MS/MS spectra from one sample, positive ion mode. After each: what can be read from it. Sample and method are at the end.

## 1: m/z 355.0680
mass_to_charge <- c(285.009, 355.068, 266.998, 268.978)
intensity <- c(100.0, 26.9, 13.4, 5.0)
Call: Reads as siloxane background ion. Estimated probability 0.95. Eluted at 0.1 min.

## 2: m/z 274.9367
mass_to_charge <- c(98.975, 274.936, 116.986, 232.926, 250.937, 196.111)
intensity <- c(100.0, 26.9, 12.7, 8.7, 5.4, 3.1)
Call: Reads as inorganic or metal-containing ion. Estimated probability 0.80. Eluted at 0.2 min.

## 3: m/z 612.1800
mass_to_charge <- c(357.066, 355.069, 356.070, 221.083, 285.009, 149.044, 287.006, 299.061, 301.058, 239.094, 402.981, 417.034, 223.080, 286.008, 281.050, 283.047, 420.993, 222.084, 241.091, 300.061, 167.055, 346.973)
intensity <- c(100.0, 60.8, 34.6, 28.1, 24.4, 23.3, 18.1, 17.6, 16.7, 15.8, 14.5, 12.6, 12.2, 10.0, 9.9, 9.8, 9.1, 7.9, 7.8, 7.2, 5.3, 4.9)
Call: Reads as siloxane background ion. This scan alone may not settle the call. Estimated probability 0.93. Eluted at 0.3 min.

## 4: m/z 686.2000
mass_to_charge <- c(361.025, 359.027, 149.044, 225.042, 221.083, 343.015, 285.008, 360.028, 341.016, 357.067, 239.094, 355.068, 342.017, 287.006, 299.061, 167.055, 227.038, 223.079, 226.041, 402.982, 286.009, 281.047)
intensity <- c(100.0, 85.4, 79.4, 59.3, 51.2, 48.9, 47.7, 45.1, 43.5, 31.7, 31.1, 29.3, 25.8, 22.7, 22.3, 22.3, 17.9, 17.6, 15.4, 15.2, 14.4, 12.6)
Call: Reads as siloxane background ion. Estimated probability 0.95. Eluted at 0.4 min.

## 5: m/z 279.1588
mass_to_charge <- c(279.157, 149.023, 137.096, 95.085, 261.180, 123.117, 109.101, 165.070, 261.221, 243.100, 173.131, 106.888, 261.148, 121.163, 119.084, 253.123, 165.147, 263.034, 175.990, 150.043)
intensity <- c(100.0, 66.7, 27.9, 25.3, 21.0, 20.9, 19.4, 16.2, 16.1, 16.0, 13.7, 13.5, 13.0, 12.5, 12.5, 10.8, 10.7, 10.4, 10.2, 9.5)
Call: Likely formula C16H22O4 ([M+H]+, ion C16H23O4+). Likely class: Benzene and substituted derivatives. Estimated probability 0.86. Eluted at 0.4 min.
Fragment ions: 279.157 C16H23O4+ (precursor) | 261.148 C16H21O3+ loss of H2O | 173.131 C13H17+ | 165.070 C13H9+ | 149.023 C8H5O3+ | 137.096 C9H13O+ | 123.117 C9H15+ | 109.101 C8H13+ | 95.085 C7H11+

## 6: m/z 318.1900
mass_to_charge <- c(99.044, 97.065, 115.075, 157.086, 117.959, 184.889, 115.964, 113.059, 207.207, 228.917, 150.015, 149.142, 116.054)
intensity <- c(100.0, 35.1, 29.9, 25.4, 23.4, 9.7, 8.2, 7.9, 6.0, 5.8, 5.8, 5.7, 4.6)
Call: Likely formula C15H24O6 ([M+NH4]+, ion C15H28NO6+). Estimated probability 0.88. Eluted at 0.5 min.
Fragment ions: 157.086 C8H13O3+ | 115.075 C6H11O2+ | 113.059 C6H9O2+ | 99.044 C5H7O2+ | 97.065 C6H9O+

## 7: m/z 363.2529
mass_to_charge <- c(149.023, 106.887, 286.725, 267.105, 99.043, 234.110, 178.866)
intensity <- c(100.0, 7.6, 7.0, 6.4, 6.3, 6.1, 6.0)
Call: Tentatively Diheptyl phthalate, CCCCCCCOC(=O)c1ccccc1C(=O)OCCCCCCC or a related isomer (C22H34O4, [M+H]+). Likely class: Benzene and substituted derivatives. Estimated probability 0.69. Eluted at 0.5 min.
Fragment ions: 149.023 C8H5O3+ | 99.043 C5H7O2+
Possible structures for C22H34O4 [M+H]+ (probability): 35% Diheptyl phthalate, CCCCCCCOC(=O)c1ccccc1C(=O)OCCCCCCC | 4% Diisoheptyl phthalate, CC(C)CCCCOC(=O)c1ccccc1C(=O)OCCCCC(C)C | 61% not listed

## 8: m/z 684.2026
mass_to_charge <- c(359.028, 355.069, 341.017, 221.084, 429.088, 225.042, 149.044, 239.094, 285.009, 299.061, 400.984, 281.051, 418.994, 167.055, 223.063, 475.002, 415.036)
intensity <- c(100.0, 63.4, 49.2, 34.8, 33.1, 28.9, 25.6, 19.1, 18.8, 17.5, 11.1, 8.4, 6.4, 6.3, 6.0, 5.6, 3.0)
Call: Reads as siloxane background ion. Estimated probability 0.95. Eluted at 1.2 min.

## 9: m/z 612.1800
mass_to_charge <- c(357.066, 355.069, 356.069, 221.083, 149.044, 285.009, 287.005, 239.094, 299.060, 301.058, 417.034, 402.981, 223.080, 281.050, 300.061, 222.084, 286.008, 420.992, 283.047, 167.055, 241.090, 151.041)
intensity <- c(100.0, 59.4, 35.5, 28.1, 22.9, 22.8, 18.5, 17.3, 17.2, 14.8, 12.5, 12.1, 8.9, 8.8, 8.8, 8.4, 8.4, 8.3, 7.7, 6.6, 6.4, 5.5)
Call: Reads as siloxane background ion. This scan alone may not settle the call. Estimated probability 0.93. Eluted at 1.2 min.

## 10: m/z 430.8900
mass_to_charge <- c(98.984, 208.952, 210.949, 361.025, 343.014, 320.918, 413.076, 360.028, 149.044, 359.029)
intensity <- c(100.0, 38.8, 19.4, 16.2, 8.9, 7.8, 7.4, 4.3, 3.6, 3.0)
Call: Reads as inorganic or metal-containing ion. Estimated probability 0.80. Eluted at 1.4 min.

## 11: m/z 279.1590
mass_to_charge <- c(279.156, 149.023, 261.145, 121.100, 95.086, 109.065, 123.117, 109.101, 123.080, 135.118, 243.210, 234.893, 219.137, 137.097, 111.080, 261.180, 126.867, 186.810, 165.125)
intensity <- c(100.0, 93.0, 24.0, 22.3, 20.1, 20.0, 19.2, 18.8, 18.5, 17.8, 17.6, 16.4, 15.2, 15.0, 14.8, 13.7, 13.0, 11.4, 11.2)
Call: Likely formula C16H22O4 ([M+H]+, ion C16H23O4+). Likely class: Benzene and substituted derivatives. Estimated probability 0.92. Eluted at 1.5 min.
Fragment ions: 279.156 C16H23O4+ (precursor) | 219.137 C14H19O2+ loss of C2H4O2 | 149.023 C8H5O3+ | 137.097 C9H13O+ | 135.118 C10H15+ | 123.117 C9H15+ | 123.080 C8H11O+ | 121.100 C9H13+ | 111.080 C7H11O+ | 109.101 C8H13+ | 109.065 C7H9O+ | 95.086 C7H11+
Possible structures for C16H22O4 [M+H]+ (probability): 30% Dibutyl phthalate, CCCCOC(=O)c1ccccc1C(=O)OCCCC | 70% not listed

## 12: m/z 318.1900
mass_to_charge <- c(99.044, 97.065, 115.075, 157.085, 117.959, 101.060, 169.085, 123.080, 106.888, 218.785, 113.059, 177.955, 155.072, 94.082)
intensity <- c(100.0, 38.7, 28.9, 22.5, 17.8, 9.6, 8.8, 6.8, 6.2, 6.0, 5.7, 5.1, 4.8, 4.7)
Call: Ion formula probably C15H28NO6+. Estimated probability 0.87. Eluted at 1.6 min.
Fragment ions: 169.085 C9H13O3+ | 157.085 C8H13O3+ | 123.080 C8H11O+ | 115.075 C6H11O2+ | 113.059 C6H9O2+ | 101.060 C5H9O2+ | 99.044 C5H7O2+ | 97.065 C6H9O+

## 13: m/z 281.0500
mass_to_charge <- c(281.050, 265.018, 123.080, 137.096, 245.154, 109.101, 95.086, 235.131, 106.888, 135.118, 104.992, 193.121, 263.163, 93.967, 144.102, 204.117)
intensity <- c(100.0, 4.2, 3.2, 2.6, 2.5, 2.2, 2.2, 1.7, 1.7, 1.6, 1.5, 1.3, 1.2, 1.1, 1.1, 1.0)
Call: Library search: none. Formula: undetermined. By mass alone: 95.086 C7H11+. Eluted at 2.1 min.

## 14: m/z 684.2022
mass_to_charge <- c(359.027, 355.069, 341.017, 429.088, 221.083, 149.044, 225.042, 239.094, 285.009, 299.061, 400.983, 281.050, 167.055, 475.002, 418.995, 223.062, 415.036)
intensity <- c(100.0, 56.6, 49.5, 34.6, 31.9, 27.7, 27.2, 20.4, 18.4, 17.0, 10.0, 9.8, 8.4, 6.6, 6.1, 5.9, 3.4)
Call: Reads as siloxane background ion. Estimated probability 0.95. Eluted at 2.2 min.

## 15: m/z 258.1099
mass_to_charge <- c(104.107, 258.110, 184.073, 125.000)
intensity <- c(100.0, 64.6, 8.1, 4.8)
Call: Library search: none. Ranked ion formulas (unconfirmed): C8H21NO6P+ (86% of fragment height); C10H21KNO4+ (86% of fragment height). By mass alone: 104.107 C5H14NO+. Commonly read as 104.107 (choline), though other structures fit. Eluted at 2.6 min.

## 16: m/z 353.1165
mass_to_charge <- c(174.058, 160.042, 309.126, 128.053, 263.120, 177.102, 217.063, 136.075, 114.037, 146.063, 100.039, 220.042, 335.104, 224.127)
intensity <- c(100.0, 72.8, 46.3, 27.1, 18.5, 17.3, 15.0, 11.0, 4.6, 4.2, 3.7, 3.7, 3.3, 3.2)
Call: Tentatively Benzylpenicilloic acid, CC1(C)SC(C(NC(=O)Cc2ccccc2)C(=O)O)NC1C(=O)O (C16H20N2O5S, [M+H]+). Likely class: Carboxylic acids and derivatives. Estimated probability 0.68. Eluted at 2.7 min.
Fragment ions: 309.126 C15H21N2O3S+ loss of CO2 | 263.120 C14H19N2OS+ loss of C2H2O4 | 217.063 C8H13N2O3S+ | 177.102 C10H13N2O+ | 174.058 C7H12NO2S+ | 160.042 C6H10NO2S+ | 146.063 C6H12NOS+ | 136.075 C8H10NO+ | 128.053 C6H10NS+ | 114.037 C5H8NS+
Possible structures for C16H20N2O5S [M+H]+ (probability): 68% Benzylpenicilloic acid, CC1(C)SC(C(NC(=O)Cc2ccccc2)C(=O)O)NC1C(=O)O | 7% CC1(C)C(C(=O)O)N2C(=O)C(NC(=O)Cc3ccccc3)C2[SH]1O | 25% not listed

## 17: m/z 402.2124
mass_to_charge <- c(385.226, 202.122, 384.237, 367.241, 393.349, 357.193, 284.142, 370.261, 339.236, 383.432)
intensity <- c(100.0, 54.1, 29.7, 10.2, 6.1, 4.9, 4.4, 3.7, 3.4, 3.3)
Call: Composition C19H32NO8+; not identified further. This scan alone may not settle the call. Some main peaks are unassigned, so the spectrum may be mixed. Eluted at 2.7 min.

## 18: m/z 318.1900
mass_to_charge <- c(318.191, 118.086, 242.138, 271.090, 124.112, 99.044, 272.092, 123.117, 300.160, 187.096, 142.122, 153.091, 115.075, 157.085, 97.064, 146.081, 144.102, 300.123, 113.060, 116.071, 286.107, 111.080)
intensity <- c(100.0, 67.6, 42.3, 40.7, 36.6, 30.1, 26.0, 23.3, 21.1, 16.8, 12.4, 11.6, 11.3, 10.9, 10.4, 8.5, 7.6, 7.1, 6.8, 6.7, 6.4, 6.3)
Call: Ion formula probably C15H28NO6+. This scan alone may not settle the call. Estimated probability 0.86. Eluted at 2.7 min.
Fragment ions: 318.191 C15H28NO6+ (precursor) | 242.138 C12H20NO4+ loss of C3H8O2 | 187.096 C9H15O4+ | 157.085 C8H13O3+ | 153.091 C9H13O2+ | 123.117 C9H15+ | 115.075 C6H11O2+ | 113.060 C6H9O2+ | 111.080 C7H11O+ | 99.044 C5H7O2+ | 97.064 C6H9O+

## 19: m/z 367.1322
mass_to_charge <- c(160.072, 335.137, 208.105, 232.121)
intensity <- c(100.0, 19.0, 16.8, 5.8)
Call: Tentatively COC(=O)C(NC(=O)Cc1ccccc1)C1NC(C(=O)O)C(C)(C)S1 (C17H22N2O5S, [M+H]+). This scan alone may not settle the call. Estimated probability 0.67. Eluted at 2.8 min.
Possible structures for C17H22N2O5S [M+H]+ (probability): 67% COC(=O)C(NC(=O)Cc1ccccc1)C1NC(C(=O)O)C(C)(C)S1 | 33% not listed

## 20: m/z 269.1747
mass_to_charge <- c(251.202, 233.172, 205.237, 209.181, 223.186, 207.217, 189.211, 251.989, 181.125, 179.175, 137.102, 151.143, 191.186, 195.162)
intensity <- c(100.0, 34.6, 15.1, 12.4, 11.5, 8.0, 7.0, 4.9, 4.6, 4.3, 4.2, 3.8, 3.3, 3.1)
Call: Composition C15H25O4+; not identified further. This scan alone may not settle the call. Some main peaks are unassigned, so the spectrum may be mixed. Eluted at 2.8 min.

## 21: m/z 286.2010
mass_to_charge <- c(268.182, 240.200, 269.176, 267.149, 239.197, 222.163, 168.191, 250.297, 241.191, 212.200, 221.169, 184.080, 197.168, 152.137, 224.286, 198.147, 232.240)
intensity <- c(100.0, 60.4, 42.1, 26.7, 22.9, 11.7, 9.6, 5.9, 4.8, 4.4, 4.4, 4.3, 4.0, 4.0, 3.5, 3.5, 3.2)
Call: Ion formula probably C15H28NO4+. Some main peaks are unassigned, so the spectrum may be mixed. Eluted at 2.9 min.

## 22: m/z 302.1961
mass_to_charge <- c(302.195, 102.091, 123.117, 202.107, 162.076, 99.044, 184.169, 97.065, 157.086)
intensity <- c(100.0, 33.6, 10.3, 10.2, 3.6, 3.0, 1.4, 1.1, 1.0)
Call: Tentatively CC1(C)CC(OC(=O)CCC(=O)O)CC(C)(C)N1CCO or a related isomer (C15H27NO5, [M+H]+). Estimated probability 0.50. Eluted at 2.9 min.
Fragment ions: 302.195 C15H28NO5+ (precursor) | 202.107 C9H16NO4+ | 184.169 C11H22NO+ | 162.076 C6H12NO4+ | 123.117 C9H15+ | 102.091 C5H12NO+ | 99.044 C5H7O2+
Possible structures for C15H27NO5 [M+H]+ (probability): 30% CC1(C)CC(O)CC(C)(C)N1CCOC(=O)CCC(=O)O | 30% CC1(C)CC(OC(=O)CCC(=O)O)CC(C)(C)N1CCO | 40% not listed

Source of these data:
Source: Homo sapiens
MS platform: LTQ Orbitrap Velos
Preparation in this study: MPLEx chloroform/methanol extraction of cells, lipid (organic) phase dried; LC-MS/MS lipidomics in positive mode on a C18 HSS T3 column, LTQ Orbitrap Velos.
Study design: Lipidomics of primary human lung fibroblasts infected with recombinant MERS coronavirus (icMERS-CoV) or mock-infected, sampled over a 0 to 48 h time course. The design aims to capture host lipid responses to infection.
Treatment: icMERS-CoV infection
Time: 48 h
Material: primary lung fibroblasts
Method: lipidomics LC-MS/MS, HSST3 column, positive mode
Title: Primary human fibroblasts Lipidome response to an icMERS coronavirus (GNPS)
